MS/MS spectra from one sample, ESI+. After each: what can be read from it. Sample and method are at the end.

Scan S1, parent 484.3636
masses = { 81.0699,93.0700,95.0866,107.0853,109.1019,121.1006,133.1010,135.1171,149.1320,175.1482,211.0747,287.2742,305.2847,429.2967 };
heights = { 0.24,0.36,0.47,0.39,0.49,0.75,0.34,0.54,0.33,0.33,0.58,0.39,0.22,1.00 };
C27H50NO6+; most likely C27H46O6 as [M+NH4]+. No structure assigned. RT = 9.6 min.
Possible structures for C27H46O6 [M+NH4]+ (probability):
  CCCCCC=CCC=CCCCCCCCC(CC(COC(C)=O)OC(C)=O)OC(C)=O (in silico): 6%
  CC(=O)OCCC(CCCC1(C)C(C)CCC2(C)C(COC(C)=O)CCCC12)COC(C)=O (in silico): 3%
  something else: 91%
Annotated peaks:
  m/z 81.0699 C6H9+
  m/z 93.0700 C7H9+
  m/z 95.0866 C7H11+
  m/z 107.0853 C8H11+
  m/z 109.1019 C8H13+
  m/z 133.1010 C10H13+
  m/z 149.1320 C11H17+
  m/z 175.1482 C13H19+
  m/z 211.0747 C14H11O2+
  m/z 287.2742 C21H35+
  m/z 305.2847 C21H37O+

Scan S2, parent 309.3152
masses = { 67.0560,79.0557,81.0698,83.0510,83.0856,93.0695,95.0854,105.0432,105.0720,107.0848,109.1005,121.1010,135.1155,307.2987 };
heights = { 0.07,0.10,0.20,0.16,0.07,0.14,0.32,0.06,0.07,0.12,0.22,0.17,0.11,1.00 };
Best ion formula, uncertain: C21H41O+. RT = 9.5 min

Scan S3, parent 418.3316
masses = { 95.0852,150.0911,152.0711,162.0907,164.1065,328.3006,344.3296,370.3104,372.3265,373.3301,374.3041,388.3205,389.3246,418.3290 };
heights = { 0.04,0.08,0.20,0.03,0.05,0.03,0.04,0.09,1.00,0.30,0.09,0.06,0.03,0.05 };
C26H44NO3+; most likely C26H43NO3 as [M+H]+. No structure assigned. RT = 9.6 min.
Annotated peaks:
  m/z 95.0852 C7H11+
  m/z 150.0911 C9H12NO+
  m/z 152.0711 C8H10NO2+
  m/z 164.1065 C10H14NO+
  m/z 370.3104 C25H40NO+
  m/z 372.3265 C25H42NO+
  m/z 388.3205 C25H42NO2+
  m/z 418.3290 C26H44NO3+ precursor

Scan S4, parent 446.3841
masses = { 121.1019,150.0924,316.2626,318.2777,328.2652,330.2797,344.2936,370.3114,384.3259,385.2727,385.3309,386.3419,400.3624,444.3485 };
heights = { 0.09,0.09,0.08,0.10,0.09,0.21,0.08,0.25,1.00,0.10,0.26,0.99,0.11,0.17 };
No annotation. RT = 9.4 min

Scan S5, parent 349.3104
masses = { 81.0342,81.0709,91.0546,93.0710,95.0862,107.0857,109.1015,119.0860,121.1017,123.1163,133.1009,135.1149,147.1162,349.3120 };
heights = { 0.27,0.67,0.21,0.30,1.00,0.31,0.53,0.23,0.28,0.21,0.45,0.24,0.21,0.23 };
Tentatively the lipid FA 21:3 ethyl ester (C23H40O2, [M+H]+). RT = 9.5 min.
Annotated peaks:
  m/z 81.0342 C5H5O+
  m/z 81.0709 C6H9+
  m/z 91.0546 C7H7+
  m/z 93.0710 C7H9+
  m/z 95.0862 C7H11+
  m/z 107.0857 C8H11+
  m/z 109.1015 C8H13+
  m/z 119.0860 C9H11+
  m/z 123.1163 C9H15+
  m/z 133.1009 C10H13+
  m/z 147.1162 C11H15+
  m/z 349.3120 C23H41O2+ precursor

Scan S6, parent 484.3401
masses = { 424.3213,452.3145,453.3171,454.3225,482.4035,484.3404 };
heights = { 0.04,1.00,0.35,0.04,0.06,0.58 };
Best ion formula, uncertain: C28H47NNaO4+. RT = 9.4 min.
Annotated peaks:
  m/z 452.3145 C27H43NNaO3+
  m/z 484.3404 C28H47NNaO4+ precursor

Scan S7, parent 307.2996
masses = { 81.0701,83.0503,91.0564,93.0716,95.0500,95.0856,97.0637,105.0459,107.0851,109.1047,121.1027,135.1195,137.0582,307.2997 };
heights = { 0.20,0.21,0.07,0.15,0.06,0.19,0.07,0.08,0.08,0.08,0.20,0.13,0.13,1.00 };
The ion is C21H39O+. Another ion of the same compound would help confirm this. RT = 9.5 min

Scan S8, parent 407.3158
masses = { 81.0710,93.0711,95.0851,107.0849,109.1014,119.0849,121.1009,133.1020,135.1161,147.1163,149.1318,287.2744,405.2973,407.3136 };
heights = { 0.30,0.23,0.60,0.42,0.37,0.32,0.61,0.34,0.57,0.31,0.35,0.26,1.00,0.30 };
The ion is C25H43O4+. RT = 9.5 min.
Annotated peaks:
  m/z 81.0710 C6H9+
  m/z 95.0851 C7H11+
  m/z 107.0849 C8H11+
  m/z 109.1014 C8H13+
  m/z 119.0849 C9H11+
  m/z 133.1020 C10H13+
  m/z 147.1163 C11H15+
  m/z 149.1318 C11H17+
  m/z 287.2744 C21H35+
  m/z 407.3136 C25H43O4+ precursor

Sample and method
Source given for the study: food metagenome
Acquired on: maXis
Study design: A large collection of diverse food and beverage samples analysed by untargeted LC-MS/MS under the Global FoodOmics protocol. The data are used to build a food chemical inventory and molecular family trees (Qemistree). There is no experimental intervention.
Method: dilution 1x
Material: avocado
Dataset: GFOP - subsets - Qemistree
Repository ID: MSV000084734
